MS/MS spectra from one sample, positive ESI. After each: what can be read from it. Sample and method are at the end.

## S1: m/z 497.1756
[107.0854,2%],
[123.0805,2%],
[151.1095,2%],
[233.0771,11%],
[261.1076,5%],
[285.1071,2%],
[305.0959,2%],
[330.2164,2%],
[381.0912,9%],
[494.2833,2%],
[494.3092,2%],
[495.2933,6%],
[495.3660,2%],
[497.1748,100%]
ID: Ion formula probably C25H30NaO9+. This scan alone may not settle the call. tR 5.5 min.
Peak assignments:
107.0854 C8H11+
123.0805 C8H11O+
151.1095 C8H16NaO+
233.0771 C11H14NaO4+
261.1076 C13H18NaO4+
381.0912 C19H18NaO7+
497.1748 C25H30NaO9+ (precursor)

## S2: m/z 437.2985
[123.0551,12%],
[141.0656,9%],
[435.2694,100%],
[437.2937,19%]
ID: Ion formula probably C24H41N2O5+. This scan alone may not settle the call. Some main peaks are unassigned, so the spectrum may be mixed. tR 5.0 min.

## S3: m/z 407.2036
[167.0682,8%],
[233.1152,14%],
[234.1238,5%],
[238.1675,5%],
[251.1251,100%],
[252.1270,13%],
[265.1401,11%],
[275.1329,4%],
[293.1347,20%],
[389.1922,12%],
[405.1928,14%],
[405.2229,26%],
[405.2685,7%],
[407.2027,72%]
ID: Ion formula probably C20H32NaO7+. tR 4.1 min.
Peak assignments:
167.0682 C7H12NaO3+
251.1251 C12H20NaO4+
265.1401 C13H22NaO4+
293.1347 C14H22NaO5+
389.1922 C20H30NaO6+ (loss of H2O)
407.2027 C20H32NaO7+ (precursor)

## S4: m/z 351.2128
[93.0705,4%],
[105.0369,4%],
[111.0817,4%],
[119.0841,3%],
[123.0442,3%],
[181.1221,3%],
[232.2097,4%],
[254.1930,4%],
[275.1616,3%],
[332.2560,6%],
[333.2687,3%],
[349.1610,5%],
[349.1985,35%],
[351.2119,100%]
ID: Ion formula probably C18H32NaO5+. This scan alone may not settle the call. tR 4.9 min.

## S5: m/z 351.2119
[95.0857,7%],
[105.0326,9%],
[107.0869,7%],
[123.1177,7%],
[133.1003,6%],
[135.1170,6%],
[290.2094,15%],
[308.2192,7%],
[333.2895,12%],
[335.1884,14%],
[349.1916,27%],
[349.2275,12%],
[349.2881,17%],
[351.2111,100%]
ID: Low-mass fragments fit 123.1177 C9H15+, 107.0869 C8H11+. tR 5.4 min.

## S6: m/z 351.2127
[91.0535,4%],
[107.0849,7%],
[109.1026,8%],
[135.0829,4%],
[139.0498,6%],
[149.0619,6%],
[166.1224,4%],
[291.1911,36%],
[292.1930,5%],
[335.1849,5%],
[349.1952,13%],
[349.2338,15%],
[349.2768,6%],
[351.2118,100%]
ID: Neutral losses: C2H4O2 to 291.1911. Low-mass fragments fit 109.1026 C8H13+. tR 5.5 min.

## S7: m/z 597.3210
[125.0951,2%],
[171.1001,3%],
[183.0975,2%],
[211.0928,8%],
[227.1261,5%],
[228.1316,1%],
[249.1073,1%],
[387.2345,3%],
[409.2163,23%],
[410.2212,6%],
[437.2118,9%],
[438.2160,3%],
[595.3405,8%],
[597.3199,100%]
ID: Ion formula probably C29H50NaO11+. This scan alone may not settle the call. tR 5.6 min.
Peak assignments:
183.0975 C8H16NaO3+
211.0928 C9H16NaO4+
409.2163 C20H34NaO7+
437.2118 C21H34NaO8+
597.3199 C29H50NaO11+ (precursor)

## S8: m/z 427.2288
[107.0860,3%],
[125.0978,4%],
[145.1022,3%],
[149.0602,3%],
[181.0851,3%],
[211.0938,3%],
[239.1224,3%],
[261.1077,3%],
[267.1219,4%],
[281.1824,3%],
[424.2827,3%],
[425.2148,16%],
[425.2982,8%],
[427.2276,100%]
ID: Composition C20H36NaO8+; not identified further. This scan alone may not settle the call. tR 4.6 min.

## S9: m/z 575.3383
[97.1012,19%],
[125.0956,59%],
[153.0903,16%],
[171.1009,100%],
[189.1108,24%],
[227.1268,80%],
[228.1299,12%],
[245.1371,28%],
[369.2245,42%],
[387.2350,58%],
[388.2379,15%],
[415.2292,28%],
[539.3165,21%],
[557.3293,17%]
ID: Ion formula probably C29H51O11+. tR 5.6 min.
Peak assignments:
97.1012 C7H13+
125.0956 C8H13O+
153.0903 C9H13O2+
171.1009 C9H15O3+
189.1108 C9H17O4+
227.1268 C12H19O4+
245.1371 C12H21O5+
369.2245 C20H33O6+
387.2350 C20H35O7+
415.2292 C21H35O8+
539.3165 C29H47O9+ (loss of 2 H2O)
557.3293 C29H49O10+ (loss of H2O)

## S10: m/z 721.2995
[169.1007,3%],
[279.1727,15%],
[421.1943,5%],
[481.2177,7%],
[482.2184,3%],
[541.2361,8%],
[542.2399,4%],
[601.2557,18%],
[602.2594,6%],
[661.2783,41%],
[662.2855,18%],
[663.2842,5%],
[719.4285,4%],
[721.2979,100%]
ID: Neutral losses: C2H4O2 to 661.2783, C6H12O6 to 541.2361. Tentative formulas, best first: C39H49N2O7S2+ 0.26. tR 5.7 min.

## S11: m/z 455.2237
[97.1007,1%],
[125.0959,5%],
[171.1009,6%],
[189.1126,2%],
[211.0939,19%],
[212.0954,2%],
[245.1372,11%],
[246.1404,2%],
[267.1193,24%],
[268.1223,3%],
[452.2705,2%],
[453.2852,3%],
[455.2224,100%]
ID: Ion formula probably C21H36NaO9+. tR 4.7 min.
Peak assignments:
97.1007 C7H13+
189.1126 C9H17O4+
211.0939 C9H16NaO4+
267.1193 C12H20NaO5+
455.2224 C21H36NaO9+ (precursor)

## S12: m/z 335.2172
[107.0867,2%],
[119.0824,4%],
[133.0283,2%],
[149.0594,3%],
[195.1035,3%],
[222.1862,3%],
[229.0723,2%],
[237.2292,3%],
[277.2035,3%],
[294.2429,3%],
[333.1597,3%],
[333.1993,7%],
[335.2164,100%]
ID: Ion formula probably C18H32NaO4+. This scan alone may not settle the call. tR 5.7 min.

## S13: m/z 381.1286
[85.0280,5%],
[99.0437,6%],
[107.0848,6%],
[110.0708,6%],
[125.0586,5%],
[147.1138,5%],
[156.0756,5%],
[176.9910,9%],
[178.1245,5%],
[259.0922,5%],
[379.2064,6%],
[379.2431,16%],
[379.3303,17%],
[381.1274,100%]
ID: Ion formula probably C20H22NaO6+. This scan alone may not settle the call. tR 5.8 min.

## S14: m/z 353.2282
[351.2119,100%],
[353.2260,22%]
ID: Ion formula probably C18H34NaO5+. This scan alone may not settle the call. tR 5.0 min.

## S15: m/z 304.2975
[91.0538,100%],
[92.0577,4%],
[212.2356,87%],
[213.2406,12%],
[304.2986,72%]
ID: [M]+ of C21H38N; probably Benzododecinium, CCCCCCCCCCCC[N+](C)(C)Cc1ccccc1 or a near isomer. This scan alone may not settle the call. tR 6.3 min.
Possible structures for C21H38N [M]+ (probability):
Benzododecinium, CCCCCCCCCCCC[N+](C)(C)Cc1ccccc1 (0.76)
other (0.24)
Peak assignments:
91.0538 C7H7+
212.2356 C14H30N+ (loss of C7H8)
304.2986 C21H38N+ (precursor)

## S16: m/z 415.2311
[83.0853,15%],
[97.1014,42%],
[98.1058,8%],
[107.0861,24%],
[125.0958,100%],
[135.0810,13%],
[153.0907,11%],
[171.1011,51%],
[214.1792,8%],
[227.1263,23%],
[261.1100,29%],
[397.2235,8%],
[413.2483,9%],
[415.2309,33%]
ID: Ion formula probably C21H35O8+. tR 4.8 min.
Peak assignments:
83.0853 C6H11+
97.1014 C7H13+
107.0861 C8H11+
125.0958 C8H13O+
135.0810 C9H11O+
153.0907 C9H13O2+
171.1011 C9H15O3+
227.1263 C12H19O4+
397.2235 C21H33O7+ (loss of H2O)
415.2309 C21H35O8+ (precursor)

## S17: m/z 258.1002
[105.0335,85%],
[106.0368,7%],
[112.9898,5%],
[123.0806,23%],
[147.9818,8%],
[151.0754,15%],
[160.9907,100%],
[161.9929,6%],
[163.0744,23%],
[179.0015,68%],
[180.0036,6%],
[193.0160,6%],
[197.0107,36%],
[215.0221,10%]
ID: Likely metal adduct ion. tR 4.5 min.

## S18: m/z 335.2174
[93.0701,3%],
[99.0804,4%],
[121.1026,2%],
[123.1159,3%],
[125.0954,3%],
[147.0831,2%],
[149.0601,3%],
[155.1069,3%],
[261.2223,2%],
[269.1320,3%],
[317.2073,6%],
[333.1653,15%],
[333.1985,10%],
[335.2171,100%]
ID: Ion formula probably C18H32NaO4+. This scan alone may not settle the call. tR 5.4 min.
Possible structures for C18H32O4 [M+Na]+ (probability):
Peniciginseng A, CCCCCC=CCC=CC(O)CCCCCCC(=O)OO (0.10)
Gliomasolide A, CCCCCC1CCCCCC(O)CCC(O)C=CC(=O)O1 (0.05)
other (0.85)
Peak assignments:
93.0701 C7H9+
99.0804 C6H11O+
121.1026 C9H13+
149.0601 C9H9O2+
155.1069 C9H15O2+
317.2073 C18H30NaO3+ (loss of H2O)
335.2171 C18H32NaO4+ (precursor)

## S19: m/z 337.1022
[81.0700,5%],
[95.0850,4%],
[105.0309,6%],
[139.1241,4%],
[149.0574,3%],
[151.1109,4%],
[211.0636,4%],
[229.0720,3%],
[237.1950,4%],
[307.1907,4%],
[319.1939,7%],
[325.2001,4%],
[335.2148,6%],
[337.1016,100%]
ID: Ion formula probably C18H18NaO5+. This scan alone may not settle the call. tR 6.1 min.

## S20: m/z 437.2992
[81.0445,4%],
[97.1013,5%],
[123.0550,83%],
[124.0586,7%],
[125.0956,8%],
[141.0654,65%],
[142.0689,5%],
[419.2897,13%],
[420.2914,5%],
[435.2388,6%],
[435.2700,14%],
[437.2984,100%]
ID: Ion formula probably C24H41N2O5+. This scan alone may not settle the call. tR 4.9 min.
Peak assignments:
81.0445 C4H5N2+
97.1013 C7H13+
123.0550 C6H7N2O+
125.0956 C8H13O+
141.0654 C6H9N2O2+
419.2897 C24H39N2O4+ (loss of H2O)
437.2984 C24H41N2O5+ (precursor)

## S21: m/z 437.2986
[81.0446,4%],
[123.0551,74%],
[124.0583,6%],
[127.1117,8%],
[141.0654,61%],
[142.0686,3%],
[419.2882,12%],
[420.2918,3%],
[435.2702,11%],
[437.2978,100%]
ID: Ion formula probably C24H41N2O5+. This scan alone may not settle the call. tR 5.0 min.
Peak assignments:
81.0446 C4H5N2+
123.0551 C6H7N2O+
127.1117 C8H15O+
141.0654 C6H9N2O2+
419.2882 C24H39N2O4+ (loss of H2O)
437.2978 C24H41N2O5+ (precursor)

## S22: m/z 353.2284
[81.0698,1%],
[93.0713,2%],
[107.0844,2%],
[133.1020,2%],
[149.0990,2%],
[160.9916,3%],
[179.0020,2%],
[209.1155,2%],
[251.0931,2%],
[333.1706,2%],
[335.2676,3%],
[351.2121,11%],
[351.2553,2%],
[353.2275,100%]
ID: Ion formula probably C18H34NaO5+. This scan alone may not settle the call. tR 4.6 min.

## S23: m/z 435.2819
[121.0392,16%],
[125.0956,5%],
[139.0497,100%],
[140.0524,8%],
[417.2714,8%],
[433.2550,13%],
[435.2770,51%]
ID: Tentative formulas, best first: C23H39N4O2S+ 0.08. tR 5.2 min.

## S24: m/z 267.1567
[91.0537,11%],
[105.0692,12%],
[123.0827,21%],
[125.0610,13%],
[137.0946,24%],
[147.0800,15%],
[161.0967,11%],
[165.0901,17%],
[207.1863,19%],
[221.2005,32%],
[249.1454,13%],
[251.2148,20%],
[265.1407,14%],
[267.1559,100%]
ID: Neutral losses: H2O to 249.1454. Low-mass fragments fit 123.0827 C8H11O+. tR 4.2 min.

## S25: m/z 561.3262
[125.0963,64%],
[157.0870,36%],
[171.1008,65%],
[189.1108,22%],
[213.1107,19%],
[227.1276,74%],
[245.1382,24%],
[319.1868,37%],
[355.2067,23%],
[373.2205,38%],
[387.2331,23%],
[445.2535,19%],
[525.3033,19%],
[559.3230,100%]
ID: Ion formula probably C28H49O11+. tR 5.4 min.
Peak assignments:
125.0963 C8H13O+
157.0870 C8H13O3+
171.1008 C9H15O3+
189.1108 C9H17O4+
213.1107 C11H17O4+
227.1276 C12H19O4+
245.1382 C12H21O5+
373.2205 C19H33O7+
525.3033 C28H45O9+ (loss of 2 H2O)

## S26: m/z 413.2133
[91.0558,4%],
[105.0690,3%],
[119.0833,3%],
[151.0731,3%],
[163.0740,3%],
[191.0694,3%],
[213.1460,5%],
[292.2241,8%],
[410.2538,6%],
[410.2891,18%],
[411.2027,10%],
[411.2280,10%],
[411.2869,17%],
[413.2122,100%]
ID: Ion formula probably C19H34NaO8+. Another ion of the same compound would help confirm this. tR 4.4 min.

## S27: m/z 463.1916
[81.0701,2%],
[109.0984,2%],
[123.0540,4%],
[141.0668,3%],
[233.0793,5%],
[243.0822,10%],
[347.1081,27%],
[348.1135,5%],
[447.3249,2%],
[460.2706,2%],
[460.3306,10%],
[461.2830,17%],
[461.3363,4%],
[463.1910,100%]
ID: Ion C22H32NaO9+, likely [M+Na]+ of C22H32O9; structure open. This scan alone may not settle the call. tR 5.3 min.
Peak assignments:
81.0701 C6H9+
347.1081 C16H20NaO7+
463.1910 C22H32NaO9+ (precursor)

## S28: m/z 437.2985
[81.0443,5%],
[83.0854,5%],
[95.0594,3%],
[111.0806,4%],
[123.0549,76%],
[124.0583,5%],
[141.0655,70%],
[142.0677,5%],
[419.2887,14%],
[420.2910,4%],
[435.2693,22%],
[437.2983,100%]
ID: Ion formula probably C24H41N2O5+. This scan alone may not settle the call. tR 5.0 min.
Peak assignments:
81.0443 C4H5N2+
83.0854 C6H11+
95.0594 C5H7N2+
111.0806 C7H11O+
123.0549 C6H7N2O+
141.0655 C6H9N2O2+
419.2887 C24H39N2O4+ (loss of H2O)
437.2983 C24H41N2O5+ (precursor)

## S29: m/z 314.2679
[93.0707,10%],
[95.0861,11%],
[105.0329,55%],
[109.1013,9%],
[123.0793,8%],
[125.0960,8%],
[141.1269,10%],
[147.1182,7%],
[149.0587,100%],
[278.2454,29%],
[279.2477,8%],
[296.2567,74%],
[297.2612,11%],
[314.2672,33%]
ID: Ion C18H36NO3+, likely [M+H]+ of C18H35NO3; structure open. tR 4.9 min.
Peak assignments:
93.0707 C7H9+
95.0861 C7H11+
105.0329 C7H5O+
109.1013 C8H13+
123.0793 C8H11O+
125.0960 C8H13O+
141.1269 C9H17O+
147.1182 C11H15+
278.2454 C18H32NO+ (loss of 2 H2O)
296.2567 C18H34NO2+ (loss of H2O)
314.2672 C18H36NO3+ (precursor)

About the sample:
Source: Homo sapiens
Acquired on: maXis
Run details: clinical group: pregnant; treatment: after probiotic supplement; method: C18 RP-UHPLC, positive, Bruker maXis Impact; material: rectal swab
Data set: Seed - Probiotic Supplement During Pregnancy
